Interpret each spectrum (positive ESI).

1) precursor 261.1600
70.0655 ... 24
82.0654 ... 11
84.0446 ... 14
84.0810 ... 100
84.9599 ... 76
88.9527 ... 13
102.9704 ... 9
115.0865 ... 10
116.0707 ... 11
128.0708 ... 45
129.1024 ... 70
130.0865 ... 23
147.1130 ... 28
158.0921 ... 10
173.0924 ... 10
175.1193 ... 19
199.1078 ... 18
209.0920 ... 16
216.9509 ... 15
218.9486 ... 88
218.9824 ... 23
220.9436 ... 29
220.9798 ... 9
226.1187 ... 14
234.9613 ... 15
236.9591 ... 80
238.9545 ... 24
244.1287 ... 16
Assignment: Fragments with one fitting formula: 116.0707 C5H10NO2+, 115.0865 C5H11N2O+, 84.0810 C5H10N+, 84.0446 C4H6NO+, 82.0654 C5H8N+, 70.0655 C4H8N+. Observed at 0.2 min.

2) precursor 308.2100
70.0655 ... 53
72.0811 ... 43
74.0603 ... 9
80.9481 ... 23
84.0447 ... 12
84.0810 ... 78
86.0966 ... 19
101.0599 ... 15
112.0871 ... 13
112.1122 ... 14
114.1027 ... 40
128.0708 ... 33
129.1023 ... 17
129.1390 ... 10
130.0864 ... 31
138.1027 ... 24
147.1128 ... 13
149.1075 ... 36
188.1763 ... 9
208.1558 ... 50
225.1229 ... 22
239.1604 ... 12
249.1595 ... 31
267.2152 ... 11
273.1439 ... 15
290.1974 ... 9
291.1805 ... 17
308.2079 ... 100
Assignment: Tentative formulas, best first: C15H26N5O2+, score 0.65. If right, neutral C15H25N5O2, [M+H]+. Assuming C15H26N5O2+: peaks explained: 291.1805 C15H23N4O2+, 290.1974 C15H24N5O+, 249.1595 C14H21N2O2+, 208.1558 C10H18N5+, 188.1763 C9H22N3O+, 149.1075 C9H13N2+, 147.1128 C6H15N2O2+, 138.1027 C7H12N3+, 130.0864 C6H12NO2+, 129.1390 C7H17N2+, 129.1023 C6H13N2O+, 128.0708 C6H10NO2+, 114.1027 C5H12N3+, 112.1122 C7H14N+, 112.0871 C5H10N3+, 101.0599 C5H9O2+, 86.0966 C5H12N+, 84.0810 C5H10N+, 84.0447 C4H6NO+, 74.0603 C3H8NO+, 72.0811 C4H10N+, 70.0655 C4H8N+. Observed at 0.3 min.

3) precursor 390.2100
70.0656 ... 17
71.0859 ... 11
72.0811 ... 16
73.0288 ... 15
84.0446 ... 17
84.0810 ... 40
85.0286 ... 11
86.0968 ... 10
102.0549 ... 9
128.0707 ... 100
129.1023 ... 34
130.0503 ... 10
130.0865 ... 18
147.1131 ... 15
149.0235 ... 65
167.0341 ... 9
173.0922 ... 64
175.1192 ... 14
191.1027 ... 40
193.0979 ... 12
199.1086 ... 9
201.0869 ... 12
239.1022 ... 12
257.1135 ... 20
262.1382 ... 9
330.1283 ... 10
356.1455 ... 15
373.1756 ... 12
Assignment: Fragments with one fitting formula: 130.0503 C5H8NO3+, 102.0549 C4H8NO2+, 86.0968 C5H12N+, 85.0286 C4H5O2+, 84.0810 C5H10N+, 84.0446 C4H6NO+, 73.0288 C3H5O2+, 72.0811 C4H10N+, 71.0859 C5H11+, 70.0656 C4H8N+. Observed at 0.3 min.

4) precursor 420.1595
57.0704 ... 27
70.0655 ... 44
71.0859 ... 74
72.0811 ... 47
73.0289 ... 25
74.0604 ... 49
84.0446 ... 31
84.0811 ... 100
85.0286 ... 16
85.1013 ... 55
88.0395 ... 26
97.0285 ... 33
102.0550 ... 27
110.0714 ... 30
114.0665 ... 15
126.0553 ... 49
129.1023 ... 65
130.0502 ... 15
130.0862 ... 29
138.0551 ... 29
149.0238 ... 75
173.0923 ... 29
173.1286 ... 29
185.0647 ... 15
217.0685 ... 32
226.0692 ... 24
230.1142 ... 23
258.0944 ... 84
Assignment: Tentative formulas, best first: C20H26N3O5S+, score 0.51. If right, neutral C20H25N3O5S, [M+H]+. Assuming C20H26N3O5S+: fragment formulas: 258.0944 C15H16NOS+, 230.1142 C9H16N3O4+, 226.0692 C14H12NS+, 217.0685 C13H13OS+, 173.1286 C8H17N2O2+, 173.0923 C7H13N2O3+, 149.0238 C8H5O3+, 138.0551 C7H8NO2+, 130.0862 C6H12NO2+, 130.0502 C5H8NO3+, 129.1023 C6H13N2O+, 126.0553 C6H8NO2+, 114.0665 C4H8N3O+, 110.0714 C5H8N3+, 102.0550 C4H8NO2+, 97.0285 C5H5O2+, 88.0395 C3H6NO2+, 85.1013 C6H13+, 85.0286 C4H5O2+, 84.0811 C5H10N+, 84.0446 C4H6NO+, 74.0604 C3H8NO+, 73.0289 C3H5O2+, 72.0811 C4H10N+, 71.0859 C5H11+, 70.0655 C4H8N+, 57.0704 C4H9+. Observed at 0.3 min.

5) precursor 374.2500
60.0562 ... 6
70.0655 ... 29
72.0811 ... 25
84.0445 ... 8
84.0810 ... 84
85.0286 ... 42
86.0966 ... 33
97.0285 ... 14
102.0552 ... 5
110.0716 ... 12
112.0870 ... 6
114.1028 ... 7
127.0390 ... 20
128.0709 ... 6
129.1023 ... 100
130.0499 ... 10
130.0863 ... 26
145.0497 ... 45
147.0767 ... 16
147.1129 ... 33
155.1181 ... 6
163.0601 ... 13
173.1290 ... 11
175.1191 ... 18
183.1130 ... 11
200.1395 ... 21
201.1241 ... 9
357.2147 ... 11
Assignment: Fragments with one fitting formula: 147.1129 C6H15N2O2+, 130.0499 C5H8NO3+, 102.0552 C4H8NO2+, 86.0966 C5H12N+, 85.0286 C4H5O2+, 84.0810 C5H10N+, 84.0445 C4H6NO+, 72.0811 C4H10N+, 70.0655 C4H8N+. Observed at 0.3 min.

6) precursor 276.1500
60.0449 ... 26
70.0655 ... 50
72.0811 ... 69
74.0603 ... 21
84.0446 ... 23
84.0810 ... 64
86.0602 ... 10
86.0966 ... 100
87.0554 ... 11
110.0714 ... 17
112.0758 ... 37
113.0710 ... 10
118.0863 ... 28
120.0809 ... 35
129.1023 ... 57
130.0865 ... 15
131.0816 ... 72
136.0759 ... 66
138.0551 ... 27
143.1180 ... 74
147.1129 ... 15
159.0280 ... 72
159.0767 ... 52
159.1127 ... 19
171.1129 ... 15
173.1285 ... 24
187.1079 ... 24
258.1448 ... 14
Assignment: Fragments with one fitting formula: 147.1129 C6H15N2O2+, 131.0816 C5H11N2O2+, 120.0809 C8H10N+, 113.0710 C5H9N2O+, 87.0554 C3H7N2O+, 86.0966 C5H12N+, 84.0810 C5H10N+, 74.0603 C3H8NO+, 72.0811 C4H10N+, 70.0655 C4H8N+, 60.0449 C2H6NO+. Observed at 0.5 min.

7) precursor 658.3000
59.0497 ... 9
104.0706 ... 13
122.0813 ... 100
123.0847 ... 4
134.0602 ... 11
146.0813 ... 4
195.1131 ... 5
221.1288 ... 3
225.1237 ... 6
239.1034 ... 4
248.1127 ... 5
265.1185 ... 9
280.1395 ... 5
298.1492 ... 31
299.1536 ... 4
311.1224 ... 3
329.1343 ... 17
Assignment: Fragments with one fitting formula: 122.0813 C4H12NO3+, 104.0706 C4H10NO2+, 59.0497 C3H7O+. Observed at 0.5 min.

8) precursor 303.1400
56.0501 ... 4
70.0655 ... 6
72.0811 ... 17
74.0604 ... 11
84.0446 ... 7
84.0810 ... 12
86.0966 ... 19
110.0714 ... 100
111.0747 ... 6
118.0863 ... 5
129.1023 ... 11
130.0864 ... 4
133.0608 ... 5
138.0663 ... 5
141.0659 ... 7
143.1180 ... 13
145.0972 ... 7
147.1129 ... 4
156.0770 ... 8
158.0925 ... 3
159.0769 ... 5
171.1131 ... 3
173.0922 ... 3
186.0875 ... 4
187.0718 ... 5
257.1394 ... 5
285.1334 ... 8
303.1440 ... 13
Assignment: Fragments with one fitting formula: 86.0966 C5H12N+, 84.0810 C5H10N+, 84.0446 C4H6NO+, 74.0604 C3H8NO+, 72.0811 C4H10N+, 70.0655 C4H8N+. Observed at 0.5 min.

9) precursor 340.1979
60.0449 ... 6 [C2H6NO+]
70.0655 ... 15 [C4H8N+]
72.0811 ... 15 [C4H10N+]
74.0604 ... 8 [C3H8NO+]
84.0446 ... 6 [C4H6NO+]
84.0810 ... 22 [C5H10N+]
86.0966 ... 13 [C5H12N+]
87.0553 ... 5 [C3H7N2O+]
110.0714 ... 100 [C5H8N3+]
111.0748 ... 7
120.0808 ... 6 [C8H10N+]
129.1024 ... 13 [C6H13N2O+]
130.0864 ... 6 [C6H12NO2+]
136.0758 ... 23 [C8H10NO+]
136.0870 ... 10 [C7H10N3+]
138.0656 ... 5 [C6H8N3O+]
147.1130 ... 4 [C6H15N2O2+]
164.0820 ... 5 [C8H10N3O+]
166.0613 ... 7 [C7H8N3O2+]
167.1171 ... 4
181.1087 ... 24 [C8H13N4O+]
182.0814 ... 4 [C9H12NO3+]
192.0772 ... 10 [C9H10N3O2+]
209.1037 ... 57 [C9H13N4O2+]
210.1068 ... 6
223.1076 ... 5 [C11H15N2O3+]
227.1148 ... 5 [C9H15N4O3+]
340.1995 ... 22 [C15H26N5O4+ precursor]
Assignment: C15H26N5O4+; most likely C15H25N5O4 as [M+H]+. No structure assigned. Observed at 0.5 min.
Possible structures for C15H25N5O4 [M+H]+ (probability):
- CCC(C)C(NC(=O)C(Cc1cnc[nH]1)NC(=O)C(C)N)C(=O)O 0.09
- CC(C)CC(NC(=O)C(Cc1cnc[nH]1)NC(=O)C(C)N)C(=O)O 0.04
- something else 0.87

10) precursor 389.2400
70.0655 ... 30 [C4H8N+]
72.0812 ... 45 [C4H10N+]
74.0603 ... 6 [C3H8NO+]
84.0446 ... 16 [C4H6NO+]
84.0810 ... 100 [C5H10N+]
86.0966 ... 53 [C5H12N+]
101.0712 ... 8 [C4H9N2O+]
101.1074 ... 8 [C5H13N2+]
102.0549 ... 10 [C4H8NO2+]
110.0712 ... 7 [C5H8N3+]
112.0871 ... 7 [C5H10N3+]
129.1024 ... 94 [C6H13N2O+]
130.0500 ... 12 [C5H8NO3+]
130.0864 ... 6 [C6H12NO2+]
143.1182 ... 14 [C7H15N2O+]
147.0765 ... 23 [C5H11N2O3+]
148.0601 ... 6 [C5H10NO4+]
171.1128 ... 9 [C8H15N2O2+]
173.0924 ... 9 [C7H13N2O3+]
189.1239 ... 8 [C8H17N2O3+]
197.1283 ... 11 [C10H17N2O2+]
200.1029 ... 7 [C8H14N3O3+]
201.0867 ... 17 [C8H13N2O4+]
215.1395 ... 6 [C10H19N2O3+]
240.1347 ... 18 [C11H18N3O3+]
242.1498 ... 6 [C11H20N3O3+]
243.1331 ... 7 [C11H19N2O4+]
276.1685 ... 8
Assignment: C17H33N4O6+; most likely C17H32N4O6 as [M+H]+. No structure assigned. Observed at 0.5 min.
Possible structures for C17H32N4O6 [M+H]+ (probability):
- Lys-Glu-Ile, CCC(C)C(NC(=O)C(CCC(=O)O)NC(=O)C(N)CCCCN)C(=O)O 0.08
- Lys-Glu-Leu, CC(C)CC(NC(=O)C(CCC(=O)O)NC(=O)C(N)CCCCN)C(=O)O 0.08
- something else 0.84

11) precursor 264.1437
56.0500 ... 11 [C3H6N+]
56.9653 ... 47
60.0449 ... 15 [C2H6NO+]
70.0655 ... 50 [C4H8N+]
72.0811 ... 36 [C4H10N+]
74.0604 ... 13 [C3H8NO+]
84.0446 ... 25 [C4H6NO+]
84.0810 ... 53 [C5H10N+]
86.0966 ... 79 [C5H12N+]
88.0395 ... 10 [C3H6NO2+]
110.0713 ... 24
120.0807 ... 11 [C8H10N+]
129.1023 ... 38
130.0863 ... 12 [C6H12NO2+]
136.0758 ... 13 [C8H10NO+]
143.1182 ... 12
147.1128 ... 11
149.0325 ... 34
179.9973 ... 10
197.9691 ... 9
198.0070 ... 12
200.1278 ... 36 [C10H18NO3+ (loss of CH2O2 + H2O)]
215.9803 ... 9
223.9870 ... 95
228.1226 ... 11 [C11H18NO4+ (loss of 2 H2O)]
239.9588 ... 19
241.9973 ... 100
246.1337 ... 48 [C11H20NO5+ (loss of H2O)]
Assignment: C11H22NO6+; most likely C11H21NO6 as [M+H]+. No structure assigned. A better scan would help confirm this. Observed at 0.5 min.
Possible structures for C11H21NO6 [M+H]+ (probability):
- CC(C)CC(NCC(=O)C(O)C(O)CO)C(=O)O 0.16
- CC(C)CC(NCC1(O)OCC(O)C1O)C(=O)O (in silico) 0.04
- something else 0.80

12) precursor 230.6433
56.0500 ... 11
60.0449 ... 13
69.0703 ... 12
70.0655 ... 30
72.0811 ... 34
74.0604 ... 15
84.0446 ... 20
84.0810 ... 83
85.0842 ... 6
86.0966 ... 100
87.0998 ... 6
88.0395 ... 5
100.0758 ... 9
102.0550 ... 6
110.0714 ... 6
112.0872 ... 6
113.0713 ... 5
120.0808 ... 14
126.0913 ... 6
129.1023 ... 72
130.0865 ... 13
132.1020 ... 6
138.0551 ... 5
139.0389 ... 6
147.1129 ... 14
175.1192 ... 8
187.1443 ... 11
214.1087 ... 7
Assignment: No confident match or formula. Observed at 0.5 min.

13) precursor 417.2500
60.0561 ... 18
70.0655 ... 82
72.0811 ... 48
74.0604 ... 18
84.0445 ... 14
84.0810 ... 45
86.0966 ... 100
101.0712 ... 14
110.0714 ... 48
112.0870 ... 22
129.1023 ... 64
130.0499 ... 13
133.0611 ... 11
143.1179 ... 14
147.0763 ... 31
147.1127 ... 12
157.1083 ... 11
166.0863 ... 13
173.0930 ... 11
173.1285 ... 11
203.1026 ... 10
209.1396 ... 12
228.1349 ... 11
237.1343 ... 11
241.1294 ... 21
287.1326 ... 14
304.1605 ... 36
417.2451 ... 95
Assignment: Fragments with one fitting formula: 157.1083 C6H13N4O+, 147.1127 C6H15N2O2+, 147.0763 C5H11N2O3+, 130.0499 C5H8NO3+, 101.0712 C4H9N2O+, 86.0966 C5H12N+, 84.0810 C5H10N+, 84.0445 C4H6NO+, 74.0604 C3H8NO+, 72.0811 C4H10N+, 70.0655 C4H8N+. Tentative formulas, best first: C22H33N4O4+, score 0.09. Observed at 0.5 min.

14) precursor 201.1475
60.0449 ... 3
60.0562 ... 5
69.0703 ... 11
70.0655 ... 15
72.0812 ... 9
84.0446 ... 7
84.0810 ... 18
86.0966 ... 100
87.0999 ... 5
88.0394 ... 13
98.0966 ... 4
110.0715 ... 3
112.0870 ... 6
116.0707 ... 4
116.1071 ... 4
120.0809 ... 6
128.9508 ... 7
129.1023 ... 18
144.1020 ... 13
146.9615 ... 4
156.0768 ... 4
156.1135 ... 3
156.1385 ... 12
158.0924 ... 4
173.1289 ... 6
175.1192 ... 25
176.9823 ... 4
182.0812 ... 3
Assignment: Fragments with one fitting formula: 69.0703 C5H9+. Observed at 0.5 min.

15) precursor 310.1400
56.0500 ... 10 [C3H6N+]
60.0449 ... 12 [C2H6NO+]
70.0655 ... 38 [C4H8N+]
72.0812 ... 35 [C4H10N+]
74.0604 ... 19 [C3H8NO+]
84.0446 ... 34 [C4H6NO+]
84.0810 ... 53 [C5H10N+]
86.0966 ... 67 [C5H12N+]
90.0551 ... 11 [C3H8NO2+]
101.0602 ... 12 [C5H9O2+]
101.0709 ... 26 [C4H9N2O+]
102.0552 ... 8 [C4H8NO2+]
110.0714 ... 9 [C5H8N3+]
120.0809 ... 35 [C8H10N+]
129.0659 ... 20 [C5H9N2O2+]
129.1023 ... 42 [C6H13N2O+]
130.0862 ... 11 [C6H12NO2+]
136.0758 ... 100 [C8H10NO+]
147.1126 ... 12 [C6H15N2O2+]
165.0548 ... 63 [C9H9O3+]
173.1284 ... 11 [C8H17N2O2+]
182.0813 ... 99 [C9H12NO3+]
192.1137 ... 9 [C10H14N3O+]
193.0973 ... 12 [C10H13N2O2+]
239.1027 ... 18 [C11H15N2O4+ (loss of C3H5NO)]
247.1080 ... 13 [C13H15N2O3+ (loss of CH5NO2)]
293.1118 ... 11 [C14H17N2O5+ (loss of NH3)]
310.1378 ... 9 [C14H20N3O5+ precursor]
Assignment: Tentatively Gln-Tyr, NC(=O)CCC(N)C(=O)NC(Cc1ccc(O)cc1)C(=O)O or a related isomer (C14H19N3O5, [M+H]+). Observed at 0.6 min.
Possible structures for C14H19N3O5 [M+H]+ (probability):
- Gln-Tyr, NC(=O)CCC(N)C(=O)NC(Cc1ccc(O)cc1)C(=O)O 0.62
- something else 0.38

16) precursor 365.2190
56.0500 ... 6 [C3H6N+]
70.0655 ... 29 [C4H8N+]
72.0812 ... 27 [C4H10N+]
74.0603 ... 8 [C3H8NO+]
84.0445 ... 11 [C4H6NO+]
84.0811 ... 64 [C5H10N+]
86.0967 ... 32 [C5H12N+]
101.1072 ... 5 [C5H13N2+]
104.0530 ... 6
110.0715 ... 27 [C5H8N3+]
114.1027 ... 6 [C5H12N3+]
115.0868 ... 3
120.0809 ... 13 [C8H10N+]
123.0921 ... 6 [C7H11N2+]
129.1024 ... 100 [C6H13N2O+]
130.0501 ... 9 [C5H8NO3+]
130.0863 ... 6 [C6H12NO2+]
130.1059 ... 5
147.0763 ... 11 [C5H11N2O3+]
147.1131 ... 6 [C6H15N2O2+]
183.1128 ... 5 [C9H15N2O2+]
200.1394 ... 15 [C9H18N3O2+]
223.1558 ... 6 [C11H19N4O+]
229.1553 ... 8 [C11H21N2O3+]
235.1187 ... 7 [C11H15N4O2+]
251.1501 ... 5 [C12H19N4O2+]
348.2012 ... 5
365.2195 ... 15 [C18H29N4O4+ precursor]
Assignment: Tentatively alanylphenylalanyllysine, CC(N)C(=O)NC(Cc1ccccc1)C(=O)NC(CCCCN)C(=O)O or a related isomer (C18H28N4O4, [M+H]+). Observed at 0.6 min.
Possible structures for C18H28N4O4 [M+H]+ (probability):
- Ala-Lys-Phe, CC(N)C(=O)NC(CCCCN)C(=O)NC(Cc1ccccc1)C(=O)O 0.05
- Lys-Ala-Phe, CC(NC(=O)C(N)CCCCN)C(=O)NC(Cc1ccccc1)C(=O)O 0.05
- Phe-Ala-Lys, CC(NC(=O)C(N)Cc1ccccc1)C(=O)NC(CCCCN)C(=O)O 0.04
- alanylphenylalanyllysine, CC(N)C(=O)NC(Cc1ccccc1)C(=O)NC(CCCCN)C(=O)O 0.03
- something else 0.83

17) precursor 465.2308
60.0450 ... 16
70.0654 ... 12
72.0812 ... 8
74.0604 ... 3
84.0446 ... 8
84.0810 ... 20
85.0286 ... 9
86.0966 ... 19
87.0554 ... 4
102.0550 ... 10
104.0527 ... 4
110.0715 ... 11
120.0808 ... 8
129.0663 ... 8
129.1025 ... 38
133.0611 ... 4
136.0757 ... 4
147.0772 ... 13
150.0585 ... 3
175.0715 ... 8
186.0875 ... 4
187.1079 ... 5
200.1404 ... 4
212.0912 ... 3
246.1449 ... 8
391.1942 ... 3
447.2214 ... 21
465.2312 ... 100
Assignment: Mass differences fit H2O to 447.2214. Fragments with one fitting formula: 120.0808 C8H10N+, 102.0550 C4H8NO2+, 87.0554 C3H7N2O+, 86.0966 C5H12N+, 85.0286 C4H5O2+, 84.0810 C5H10N+, 84.0446 C4H6NO+, 74.0604 C3H8NO+, 72.0812 C4H10N+, 70.0654 C4H8N+, 60.0450 C2H6NO+. Tentative formulas, best first: C17H33N6O9+, score 0.09. Observed at 0.6 min.

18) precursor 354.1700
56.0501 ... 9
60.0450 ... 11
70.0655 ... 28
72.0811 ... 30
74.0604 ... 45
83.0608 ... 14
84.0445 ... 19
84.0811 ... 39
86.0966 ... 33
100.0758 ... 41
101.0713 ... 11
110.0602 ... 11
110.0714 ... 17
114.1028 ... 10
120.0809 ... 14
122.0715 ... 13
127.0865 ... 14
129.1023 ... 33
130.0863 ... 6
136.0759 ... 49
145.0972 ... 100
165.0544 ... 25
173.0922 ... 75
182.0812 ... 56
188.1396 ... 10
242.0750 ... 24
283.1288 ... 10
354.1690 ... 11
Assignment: Fragments with one fitting formula: 145.0972 C6H13N2O2+, 120.0809 C8H10N+, 101.0713 C4H9N2O+, 86.0966 C5H12N+, 84.0811 C5H10N+, 84.0445 C4H6NO+, 83.0608 C4H7N2+, 74.0604 C3H8NO+, 72.0811 C4H10N+, 70.0655 C4H8N+, 60.0450 C2H6NO+, 56.0501 C3H6N+. Observed at 0.6 min.

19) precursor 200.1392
60.0562 ... 4
69.0704 ... 11 [C5H9+]
70.0655 ... 10 [C4H8N+]
72.0811 ... 8 [C4H10N+]
74.0967 ... 6 [C4H12N+]
84.0810 ... 14 [C5H10N+]
86.0966 ... 100 [C5H12N+]
88.9685 ... 5
95.0493 ... 5 [C6H7O+]
111.1171 ... 5 [C8H15+ (loss of CH3N3O2)]
116.0709 ... 6 [C5H10NO2+ (loss of C4H8N2)]
125.0027 ... 6
128.9508 ... 21
129.1024 ... 12 [C6H13N2O+ (loss of C3H5NO)]
135.9455 ... 7
137.0601 ... 5
146.9614 ... 13
154.0864 ... 5 [C8H12NO2+ (loss of CH6N2)]
155.0705 ... 18
155.1180 ... 6 [C8H15N2O+ (loss of CH3NO)]
155.9749 ... 5
158.0928 ... 4 [C6H12N3O2+ (loss of C3H6)]
158.9614 ... 10
173.1285 ... 10 [C8H17N2O2+ (loss of HCN)]
175.1191 ... 20
176.9819 ... 14
177.9567 ... 5
182.0815 ... 9
Assignment: Ion formula probably C9H18N3O2+. Observed at 0.6 min.

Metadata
Source: Rattus norvegicus
Instrument: Q Exactive
Material: feces
Title: ONR RatStudy
